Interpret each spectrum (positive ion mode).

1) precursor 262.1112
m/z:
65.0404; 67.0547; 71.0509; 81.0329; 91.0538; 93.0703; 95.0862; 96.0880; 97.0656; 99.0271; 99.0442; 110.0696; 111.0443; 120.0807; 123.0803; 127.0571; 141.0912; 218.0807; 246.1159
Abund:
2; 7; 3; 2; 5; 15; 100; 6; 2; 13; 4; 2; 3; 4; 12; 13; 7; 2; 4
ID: Formula candidates: C11H20NO4S+ (score 0.61, explains 90%). The first would be C11H19NO4S as [M+H]+. If C11H20NO4S+: main product ions: 141.0912 C8H13O2+, 127.0571 C7H11S+, 99.0271 C5H7S+, 95.0862 C7H11+, 93.0703 C7H9+, 91.0538 C7H7+, 67.0547 C5H7+. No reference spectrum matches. Retention 3.3 min.

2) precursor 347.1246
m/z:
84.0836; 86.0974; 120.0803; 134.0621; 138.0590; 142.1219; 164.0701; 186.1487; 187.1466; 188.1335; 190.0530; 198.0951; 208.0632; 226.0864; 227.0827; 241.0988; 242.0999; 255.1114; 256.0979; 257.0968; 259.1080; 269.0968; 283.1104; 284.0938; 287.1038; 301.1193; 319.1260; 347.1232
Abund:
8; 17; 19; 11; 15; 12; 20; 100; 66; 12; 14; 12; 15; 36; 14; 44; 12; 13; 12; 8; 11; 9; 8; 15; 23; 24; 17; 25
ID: Best ion formula, uncertain: C15H20N2NaO6+. Another ion of the same compound would help confirm this. Retention 3.3 min.
Assigned peaks: 347.1232 C15H20N2NaO6+ precursor | 319.1260 C14H20N2NaO5+ loss of CO | 301.1193 C14H18N2NaO4+ loss of CH2O2 | 269.0968 C11H18NaO6+ loss of C4H2N2 | 256.0979 C15H14NO3+ loss of H6NNaO3 | 241.0988 C14H13N2O2+ | 227.0827 C13H11N2O2+ | 198.0951 C6H16NO6+ | 142.1219 C8H16NO+ | 134.0621 C8H8NO+ | 86.0974 C5H12N+

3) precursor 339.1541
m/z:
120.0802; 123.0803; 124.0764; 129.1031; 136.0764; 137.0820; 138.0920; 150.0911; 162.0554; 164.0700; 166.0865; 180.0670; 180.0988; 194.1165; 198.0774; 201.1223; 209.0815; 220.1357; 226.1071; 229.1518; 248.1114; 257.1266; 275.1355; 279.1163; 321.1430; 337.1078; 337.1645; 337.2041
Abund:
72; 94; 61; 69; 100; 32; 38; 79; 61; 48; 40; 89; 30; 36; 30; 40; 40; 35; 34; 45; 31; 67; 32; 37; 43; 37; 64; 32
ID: Mass differences fit H2O to 321.1430, CH2O2 + H2O to 275.1355, C8H13NO5 to 136.0764. Formula candidates: C16H23N2O6+ (score 0.62, explains 82%); C14H24N2NaO6+ (score 0.13, explains 87%). The first would be C16H22N2O6 as [M+H]+. If C16H23N2O6+: fragment formulas: 321.1430 C16H21N2O5+, 248.1114 C10H18NO6+, 226.1071 C11H16NO4+, 220.1357 C13H18NO2+, 209.0815 C11H13O4+, 201.1223 C9H17N2O3+, 198.0774 C9H12NO4+, 194.1165 C11H16NO2+, 180.0670 C9H10NO3+, 166.0865 C9H12NO2+, 164.0700 C9H10NO2+, 162.0554 C9H8NO2+, 150.0911 C9H12NO+, 138.0920 C8H12NO+, 136.0764 C8H10NO+, 129.1031 C6H13N2O+, 124.0764 C7H10NO+, 120.0802 C8H10N+. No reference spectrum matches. Retention 3.2 min.

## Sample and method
Sample origin: Homo sapiens
Mass spectrometer: maXis
Method: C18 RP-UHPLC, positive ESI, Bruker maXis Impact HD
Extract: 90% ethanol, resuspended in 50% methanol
Material: feces (swab extract)
Study: feeding study
Accession: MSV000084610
